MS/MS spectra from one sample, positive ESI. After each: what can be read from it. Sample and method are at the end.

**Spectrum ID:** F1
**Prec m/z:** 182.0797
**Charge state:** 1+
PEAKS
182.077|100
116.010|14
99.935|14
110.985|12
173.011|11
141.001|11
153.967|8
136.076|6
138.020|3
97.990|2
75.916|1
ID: Ion formula C7H13NNaO3+; adduct and structure open. Another ion of the same compound would help confirm this. tR 1.5 min.

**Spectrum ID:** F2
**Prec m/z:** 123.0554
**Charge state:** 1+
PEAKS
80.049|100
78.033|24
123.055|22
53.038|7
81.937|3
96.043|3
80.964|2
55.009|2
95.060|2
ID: Likely Nicotinamide, NC(=O)c1cccnc1 (C6H6N2O, [M+H]+). Class: Pyridines and derivatives. tR 1.1 min.
Ranked candidates for C6H6N2O [M+H]+: Nicotinamide, NC(=O)c1cccnc1 0.87; none of these 0.13

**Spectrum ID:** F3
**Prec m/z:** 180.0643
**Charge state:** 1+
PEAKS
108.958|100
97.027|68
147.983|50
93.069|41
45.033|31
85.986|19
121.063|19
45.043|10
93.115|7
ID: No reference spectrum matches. No formula scored well. Small ions: 93.069 C7H9+, 45.033 C2H5O+. tR 1.5 min.

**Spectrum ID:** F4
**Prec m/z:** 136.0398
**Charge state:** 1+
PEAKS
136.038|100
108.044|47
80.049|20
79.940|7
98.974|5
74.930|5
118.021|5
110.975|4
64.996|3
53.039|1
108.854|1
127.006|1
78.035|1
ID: Ion formula C7H6NO2+; adduct and structure open. A better scan would help confirm this. tR 1.9 min.
Ranked candidates: 5-Aminosalicylic acid, Nc1ccc(O)c(C(=O)O)c1 as [M+H-H2O]+ 0.30; 1H-pyrano[3,4-b]pyrrol-7-one, O=c1occc2cc[nH]c12 as [M+H]+ 0.09; 3-aminosalicylic acid, Nc1cccc(C(=O)O)c1O as [M+H-H2O]+ 0.06; 1H-pyrano[4,3-b]pyrrol-4-one, O=c1occc2[nH]ccc12 as [M+H]+ 0.04; 3-Hydroxyanthranilic acid, Nc1c(O)cccc1C(=O)O as [M+H-H2O]+ 0.04; none of these 0.47

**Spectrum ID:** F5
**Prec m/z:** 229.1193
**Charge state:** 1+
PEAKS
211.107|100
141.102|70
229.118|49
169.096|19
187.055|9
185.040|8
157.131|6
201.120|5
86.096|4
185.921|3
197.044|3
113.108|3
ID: Ion C10H17N2O4+, likely [M+H]+ of C10H16N2O4; structure open. Class: Carboxylic acids and derivatives. A better scan would help confirm this. tR 2.0 min.
Ranked candidates for C10H16N2O4 [M+H]+: CC(C)CC1NC(=O)C(CC(=O)O)NC1=O 0.39; 2-(5-butan-2-yl-3,6-dioxopiperazin-2-yl)acetic acid, CCC(C)C1NC(=O)C(CC(=O)O)NC1=O (in silico) 0.03; none of these 0.58

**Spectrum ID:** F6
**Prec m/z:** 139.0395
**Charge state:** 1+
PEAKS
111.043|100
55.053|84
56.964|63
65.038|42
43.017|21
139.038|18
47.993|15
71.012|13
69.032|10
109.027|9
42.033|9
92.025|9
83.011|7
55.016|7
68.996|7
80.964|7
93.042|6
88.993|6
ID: Ion C7H7O3+, likely [M+H]+ of C7H6O3; structure open. tR 1.7 min.
Ranked candidates for C7H6O3 [M+H]+: 6-methyl-4-oxopyran-2-carbaldehyde, Cc1cc(=O)cc(C=O)o1 0.15; 3-methyl-4-oxopyran-2-carbaldehyde, Cc1c(C=O)occc1=O 0.11; 5-methyl-4-oxopyran-2-carbaldehyde, Cc1coc(C=O)cc1=O 0.08; none of these 0.66

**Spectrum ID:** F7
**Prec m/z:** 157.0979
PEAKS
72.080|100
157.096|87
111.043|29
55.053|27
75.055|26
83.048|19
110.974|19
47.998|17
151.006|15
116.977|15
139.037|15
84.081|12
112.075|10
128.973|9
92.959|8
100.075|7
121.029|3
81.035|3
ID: Ion C7H13N2O2+, likely [M+H]+ of C7H12N2O2; structure open. tR 1.4 min.
Ranked candidates for C7H12N2O2 [M+H]+: 3-propylpiperazine-2,5-dione, CCCC1NC(=O)CNC1=O 0.08; 3-ethyl-3-methylpiperazine-2,6-dione, CCC1(C)NCC(=O)NC1=O 0.05; CC(C)C1NC(=O)CNC1=O 0.04; none of these 0.83

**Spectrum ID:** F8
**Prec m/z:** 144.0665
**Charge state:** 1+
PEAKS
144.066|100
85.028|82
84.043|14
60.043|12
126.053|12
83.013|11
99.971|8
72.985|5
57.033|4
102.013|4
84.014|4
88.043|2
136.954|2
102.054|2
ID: Ion formula C6H10NO3+; adduct and structure open. A better scan would help confirm this. tR 1.9 min.

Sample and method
Sample origin: Aspergillus christenseniae
Mass spectrometer: 6545 Q-TOF LC/MS
Study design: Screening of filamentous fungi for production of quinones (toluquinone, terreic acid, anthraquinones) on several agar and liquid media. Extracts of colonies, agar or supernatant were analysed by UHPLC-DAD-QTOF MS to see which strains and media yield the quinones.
Run details: setting: agar plate screening; medium: malt extract autolysate agar; strain: IBT 22043
Dataset: Production of fungal quinones - problems and prospects MS data
Repository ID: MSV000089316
